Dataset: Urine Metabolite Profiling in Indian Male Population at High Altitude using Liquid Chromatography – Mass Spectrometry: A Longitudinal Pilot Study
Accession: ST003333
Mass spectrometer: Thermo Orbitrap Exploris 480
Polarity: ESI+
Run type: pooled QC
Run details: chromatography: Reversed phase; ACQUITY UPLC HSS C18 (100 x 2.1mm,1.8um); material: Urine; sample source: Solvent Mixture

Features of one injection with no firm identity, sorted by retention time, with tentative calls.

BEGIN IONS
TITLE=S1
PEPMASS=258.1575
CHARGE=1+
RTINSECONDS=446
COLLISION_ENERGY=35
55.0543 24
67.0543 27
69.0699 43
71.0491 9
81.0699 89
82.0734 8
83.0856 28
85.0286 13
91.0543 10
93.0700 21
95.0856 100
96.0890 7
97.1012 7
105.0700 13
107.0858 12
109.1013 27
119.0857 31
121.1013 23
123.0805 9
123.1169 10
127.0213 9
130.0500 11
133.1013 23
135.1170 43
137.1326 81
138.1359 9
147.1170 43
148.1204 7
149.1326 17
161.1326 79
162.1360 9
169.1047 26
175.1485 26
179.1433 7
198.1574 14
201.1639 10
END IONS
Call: Fragments with one fitting formula: 161.1326 C12H17+, 149.1326 C11H17+, 147.1170 C11H15+, 137.1326 C10H17+, 135.1170 C10H15+, 133.1013 C10H13+, 123.1169 C9H15+, 123.0805 C8H11O+, 121.1013 C9H13+, 119.0857 C9H11+, 109.1013 C8H13+, 107.0858 C8H11+, 105.0700 C8H9+, 97.1012 C7H13+, 95.0856 C7H11+, 93.0700 C7H9+, 91.0543 C7H7+, 83.0856 C6H11+, 81.0699 C6H9+, 71.0491 C4H7O+, 69.0699 C5H9+, 67.0543 C5H7+, 55.0543 C4H7+. No formula scored well. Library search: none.

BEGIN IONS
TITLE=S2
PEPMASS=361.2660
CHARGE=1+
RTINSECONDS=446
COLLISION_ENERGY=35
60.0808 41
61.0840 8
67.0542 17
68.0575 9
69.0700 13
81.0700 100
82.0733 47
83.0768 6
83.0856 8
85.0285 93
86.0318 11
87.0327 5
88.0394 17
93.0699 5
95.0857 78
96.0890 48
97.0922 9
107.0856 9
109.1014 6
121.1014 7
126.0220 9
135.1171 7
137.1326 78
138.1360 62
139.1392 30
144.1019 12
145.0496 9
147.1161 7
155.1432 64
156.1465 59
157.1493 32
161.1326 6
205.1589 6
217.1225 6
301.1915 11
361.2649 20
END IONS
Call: Fragments with one fitting formula: 161.1326 C12H17+, 155.1432 C10H19O+, 145.0496 C6H9O4+, 144.1019 C7H14NO2+, 137.1326 C10H17+, 135.1171 C10H15+, 121.1014 C9H13+, 109.1014 C8H13+, 107.0856 C8H11+, 95.0857 C7H11+, 93.0699 C7H9+, 88.0394 C3H6NO2+, 85.0285 C4H5O2+, 83.0856 C6H11+, 81.0700 C6H9+, 69.0700 C5H9+, 67.0542 C5H7+, 60.0808 C3H10N+. Possible markers: 85.0285 (the acylcarnitine marker). No formula scored well. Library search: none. The spectrum may be mixed.

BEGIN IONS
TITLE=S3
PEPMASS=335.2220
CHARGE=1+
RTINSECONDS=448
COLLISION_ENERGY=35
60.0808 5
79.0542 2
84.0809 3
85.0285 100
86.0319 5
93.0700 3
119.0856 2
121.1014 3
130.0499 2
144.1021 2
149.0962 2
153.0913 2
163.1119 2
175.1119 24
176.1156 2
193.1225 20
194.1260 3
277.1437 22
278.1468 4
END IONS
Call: Tentative composition C20H31O4+.
Peak formulas, by exact mass: m/z 85.0285 C4H5O2+; m/z 175.1119 C12H15O+; m/z 193.1225 C12H17O2+; m/z 277.1437 C16H21O4+ (loss of C4H10)

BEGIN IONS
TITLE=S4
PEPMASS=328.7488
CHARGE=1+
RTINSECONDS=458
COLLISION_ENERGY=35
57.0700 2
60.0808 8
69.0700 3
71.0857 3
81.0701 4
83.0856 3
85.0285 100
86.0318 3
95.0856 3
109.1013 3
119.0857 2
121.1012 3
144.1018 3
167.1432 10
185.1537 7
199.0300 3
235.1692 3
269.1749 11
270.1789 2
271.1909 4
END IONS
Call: Fragments with one fitting formula: 85.0285 C4H5O2+, 60.0808 C3H10N+. Possible markers: 85.0285 (the acylcarnitine marker). No formula scored well. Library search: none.

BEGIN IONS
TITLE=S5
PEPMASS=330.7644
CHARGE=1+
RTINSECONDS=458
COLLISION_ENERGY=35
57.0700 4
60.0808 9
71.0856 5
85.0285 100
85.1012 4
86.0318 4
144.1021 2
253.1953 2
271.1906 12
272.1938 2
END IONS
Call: Fragments with one fitting formula: 85.0285 C4H5O2+, 60.0808 C3H10N+. Possible markers: 85.0285 (the acylcarnitine marker). No formula scored well. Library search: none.

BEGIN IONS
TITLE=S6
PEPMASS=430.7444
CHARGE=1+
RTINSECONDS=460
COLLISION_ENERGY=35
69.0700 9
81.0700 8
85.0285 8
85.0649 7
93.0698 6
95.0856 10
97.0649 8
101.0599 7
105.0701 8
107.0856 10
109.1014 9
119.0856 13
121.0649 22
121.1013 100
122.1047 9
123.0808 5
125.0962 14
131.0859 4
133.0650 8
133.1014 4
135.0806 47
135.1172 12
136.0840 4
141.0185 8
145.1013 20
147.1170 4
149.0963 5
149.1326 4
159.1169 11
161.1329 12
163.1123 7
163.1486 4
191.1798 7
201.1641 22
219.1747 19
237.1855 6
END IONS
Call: Fragments with one fitting formula: 163.1123 C11H15O+, 161.1329 C12H17+, 159.1169 C12H15+, 149.0963 C10H13O+, 145.1013 C11H13+, 141.0185 C6H5O4+, 135.1172 C10H15+, 135.0806 C9H11O+, 125.0962 C8H13O+, 123.0808 C8H11O+, 121.1013 C9H13+, 121.0649 C8H9O+, 119.0856 C9H11+, 109.1014 C8H13+, 107.0856 C8H11+, 105.0701 C8H9+, 101.0599 C5H9O2+, 97.0649 C6H9O+, 95.0856 C7H11+, 93.0698 C7H9+, 85.0649 C5H9O+, 85.0285 C4H5O2+, 81.0700 C6H9+, 69.0700 C5H9+. No formula scored well. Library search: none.

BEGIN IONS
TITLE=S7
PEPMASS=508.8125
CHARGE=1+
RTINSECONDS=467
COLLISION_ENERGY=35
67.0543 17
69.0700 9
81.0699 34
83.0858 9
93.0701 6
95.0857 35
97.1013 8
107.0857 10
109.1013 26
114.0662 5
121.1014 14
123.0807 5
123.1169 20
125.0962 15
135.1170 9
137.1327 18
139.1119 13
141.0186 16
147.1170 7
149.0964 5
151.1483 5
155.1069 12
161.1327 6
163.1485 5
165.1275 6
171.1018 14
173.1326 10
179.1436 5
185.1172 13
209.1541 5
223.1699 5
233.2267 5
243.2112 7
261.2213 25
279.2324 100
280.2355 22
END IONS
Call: Fragments with one fitting formula: 173.1326 C13H17+, 171.1018 C9H15O3+, 165.1275 C11H17O+, 161.1327 C12H17+, 155.1069 C9H15O2+, 147.1170 C11H15+, 141.0186 C6H5O4+, 139.1119 C9H15O+, 137.1327 C10H17+, 135.1170 C10H15+, 125.0962 C8H13O+, 123.1169 C9H15+, 121.1014 C9H13+, 109.1013 C8H13+, 107.0857 C8H11+, 97.1013 C7H13+, 95.0857 C7H11+, 93.0701 C7H9+, 83.0858 C6H11+, 81.0699 C6H9+, 69.0700 C5H9+, 67.0543 C5H7+. No formula scored well. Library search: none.

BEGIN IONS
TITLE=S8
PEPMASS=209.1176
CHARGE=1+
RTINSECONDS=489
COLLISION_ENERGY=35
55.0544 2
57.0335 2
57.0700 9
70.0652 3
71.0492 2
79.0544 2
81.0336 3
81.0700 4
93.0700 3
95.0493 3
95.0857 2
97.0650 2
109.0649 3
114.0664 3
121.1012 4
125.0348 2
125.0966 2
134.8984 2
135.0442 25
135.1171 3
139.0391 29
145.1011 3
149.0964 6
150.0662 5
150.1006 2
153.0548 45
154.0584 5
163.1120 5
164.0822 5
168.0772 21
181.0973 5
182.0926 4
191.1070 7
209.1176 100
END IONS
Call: Tentative composition C12H17O3+. This spectrum alone may not be enough to confirm it.
Peak formulas, by exact mass: m/z 55.0544 C4H7+; m/z 57.0700 C4H9+; m/z 79.0544 C6H7+; m/z 81.0336 C5H5O+; m/z 81.0700 C6H9+; m/z 93.0700 C7H9+; m/z 95.0493 C6H7O+; m/z 95.0857 C7H11+; m/z 109.0649 C7H9O+; m/z 121.1012 C9H13+ (loss of C3H4O3); m/z 135.0442 C8H7O2+ (loss of C4H10O); m/z 135.1171 C10H15+ (loss of C2H2O3); m/z 139.0391 C7H7O3+ (loss of C5H10); m/z 145.1011 C11H13+ (loss of CH2O2 + H2O); m/z 149.0964 C10H13O+ (loss of C2H4O2); m/z 153.0548 C8H9O3+ (loss of C4H8); m/z 163.1120 C11H15O+ (loss of CH2O2); m/z 191.1070 C12H15O2+ (loss of H2O); m/z 209.1176 precursor

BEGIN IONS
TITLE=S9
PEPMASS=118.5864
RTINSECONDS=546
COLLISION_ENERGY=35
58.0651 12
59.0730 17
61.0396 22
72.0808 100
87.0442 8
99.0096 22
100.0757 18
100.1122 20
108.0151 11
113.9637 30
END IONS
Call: No formula scored well. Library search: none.

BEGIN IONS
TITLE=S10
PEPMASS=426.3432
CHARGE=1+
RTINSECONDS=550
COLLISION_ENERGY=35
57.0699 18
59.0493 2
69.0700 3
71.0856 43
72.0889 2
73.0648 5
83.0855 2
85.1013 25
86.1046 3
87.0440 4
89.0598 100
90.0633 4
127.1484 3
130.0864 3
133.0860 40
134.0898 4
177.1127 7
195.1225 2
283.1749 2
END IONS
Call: Tentatively CCCCCCCCCOCCOCCOCCOCCOCCOCCO or a related isomer (C21H44O7, [M+NH4]+). Likely class: Organooxygen compounds.
Peak formulas, by exact mass: m/z 57.0699 C4H9+; m/z 71.0856 C5H11+; m/z 73.0648 C4H9O+; m/z 85.1013 C6H13+; m/z 87.0440 C4H7O2+; m/z 89.0598 C4H9O2+; m/z 133.0860 C6H13O3+; m/z 177.1127 C8H17O4+
Candidates for C21H44O7 [M+NH4]+, with the chance of each: 0.37 CCCCCCCCCOCCOCCOCCOCCOCCOCCO; 0.04 CC(C)CCCCCCOCCOCCOCCOCCOCCOCCO (in silico); 0.59 something else

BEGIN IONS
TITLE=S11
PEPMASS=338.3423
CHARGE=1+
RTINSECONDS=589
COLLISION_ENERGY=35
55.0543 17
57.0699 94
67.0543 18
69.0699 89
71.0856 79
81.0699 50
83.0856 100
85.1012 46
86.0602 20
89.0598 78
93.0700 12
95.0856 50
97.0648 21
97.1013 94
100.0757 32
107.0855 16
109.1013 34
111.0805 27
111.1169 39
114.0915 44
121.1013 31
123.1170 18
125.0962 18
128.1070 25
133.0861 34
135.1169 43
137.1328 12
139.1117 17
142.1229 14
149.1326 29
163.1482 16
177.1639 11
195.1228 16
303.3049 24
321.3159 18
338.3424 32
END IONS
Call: C22H44NO+; most likely C22H43NO as [M+H]+. No structure assigned. Likely class: Fatty Acyls.
Peak formulas, by exact mass: m/z 55.0543 C4H7+; m/z 57.0699 C4H9+; m/z 67.0543 C5H7+; m/z 69.0699 C5H9+; m/z 71.0856 C5H11+; m/z 81.0699 C6H9+; m/z 83.0856 C6H11+; m/z 85.1012 C6H13+; m/z 86.0602 C4H8NO+; m/z 93.0700 C7H9+; m/z 95.0856 C7H11+; m/z 97.0648 C6H9O+; m/z 97.1013 C7H13+; m/z 100.0757 C5H10NO+; m/z 107.0855 C8H11+; m/z 109.1013 C8H13+; m/z 111.0805 C7H11O+; m/z 111.1169 C8H15+; m/z 114.0915 C6H12NO+; m/z 121.1013 C9H13+; m/z 123.1170 C9H15+; m/z 125.0962 C8H13O+; m/z 128.1070 C7H14NO+; m/z 135.1169 C10H15+; m/z 137.1328 C10H17+; m/z 139.1117 C9H15O+; m/z 142.1229 C8H16NO+; m/z 149.1326 C11H17+; m/z 163.1482 C12H19+; m/z 177.1639 C13H21+; m/z 303.3049 C22H39+ (loss of H2O + NH3); m/z 321.3159 C22H41O+ (loss of NH3); m/z 338.3424 precursor

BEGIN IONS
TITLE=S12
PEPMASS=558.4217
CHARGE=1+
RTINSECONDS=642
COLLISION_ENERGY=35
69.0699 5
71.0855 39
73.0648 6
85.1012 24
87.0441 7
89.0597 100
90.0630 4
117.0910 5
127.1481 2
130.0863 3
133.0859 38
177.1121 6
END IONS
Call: Tentatively CCCCCCCCCOCCOCCOCCOCCOCCOCCOCCOCCOCCO (C27H56O10, [M+NH4]+).
Peak formulas, by exact mass: m/z 69.0699 C5H9+; m/z 71.0855 C5H11+; m/z 73.0648 C4H9O+; m/z 85.1012 C6H13+; m/z 87.0441 C4H7O2+; m/z 89.0597 C4H9O2+; m/z 117.0910 C6H13O2+; m/z 133.0859 C6H13O3+; m/z 177.1121 C8H17O4+
Candidates for C27H56O10 [M+NH4]+, with the chance of each: 0.56 CCCCCCCCCOCCOCCOCCOCCOCCOCCOCCOCCOCCO; 0.44 something else

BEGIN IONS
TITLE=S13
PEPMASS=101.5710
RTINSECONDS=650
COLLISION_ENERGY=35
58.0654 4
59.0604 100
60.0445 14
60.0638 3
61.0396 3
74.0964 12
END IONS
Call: No formula scored well. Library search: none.

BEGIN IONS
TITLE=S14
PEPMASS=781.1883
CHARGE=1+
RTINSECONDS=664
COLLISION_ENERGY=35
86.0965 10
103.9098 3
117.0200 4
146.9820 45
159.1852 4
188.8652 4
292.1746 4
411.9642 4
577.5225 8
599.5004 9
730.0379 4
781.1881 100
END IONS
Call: Fragments with one fitting formula: 159.1852 C9H23N2+, 86.0965 C5H12N+. Possible markers: 86.0965 (leucine or isoleucine immonium). No formula scored well. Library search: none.

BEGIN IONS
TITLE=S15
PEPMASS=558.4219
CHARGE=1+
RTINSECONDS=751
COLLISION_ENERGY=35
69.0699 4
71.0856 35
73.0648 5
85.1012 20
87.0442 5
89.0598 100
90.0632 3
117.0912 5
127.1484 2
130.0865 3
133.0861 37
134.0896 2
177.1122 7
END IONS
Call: Tentatively CCCCCCCCCOCCOCCOCCOCCOCCOCCOCCOCCOCCO (C27H56O10, [M+NH4]+). Likely class: Organooxygen compounds.
Peak formulas, by exact mass: m/z 71.0856 C5H11+; m/z 73.0648 C4H9O+; m/z 85.1012 C6H13+; m/z 87.0442 C4H7O2+; m/z 89.0598 C4H9O2+; m/z 117.0912 C6H13O2+; m/z 133.0861 C6H13O3+; m/z 177.1122 C8H17O4+
Candidates for C27H56O10 [M+NH4]+, with the chance of each: 0.56 CCCCCCCCCOCCOCCOCCOCCOCCOCCOCCOCCOCCO; 0.44 something else

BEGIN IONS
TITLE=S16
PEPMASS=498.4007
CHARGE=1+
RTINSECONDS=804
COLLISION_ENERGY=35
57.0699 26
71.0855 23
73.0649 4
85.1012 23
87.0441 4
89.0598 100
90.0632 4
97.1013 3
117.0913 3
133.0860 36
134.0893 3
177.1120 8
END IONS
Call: Tentatively CCCCCCCCCCCOCCOCCOCCOCCOCCOCCOCCO or a related isomer (C25H52O8, [M+NH4]+).
Peak formulas, by exact mass: m/z 57.0699 C4H9+; m/z 71.0855 C5H11+; m/z 73.0649 C4H9O+; m/z 85.1012 C6H13+; m/z 87.0441 C4H7O2+; m/z 89.0598 C4H9O2+; m/z 133.0860 C6H13O3+; m/z 177.1120 C8H17O4+
Candidates for C25H52O8 [M+NH4]+, with the chance of each: 0.69 CCCCCCCCCCCOCCOCCOCCOCCOCCOCCOCCO; 0.31 something else
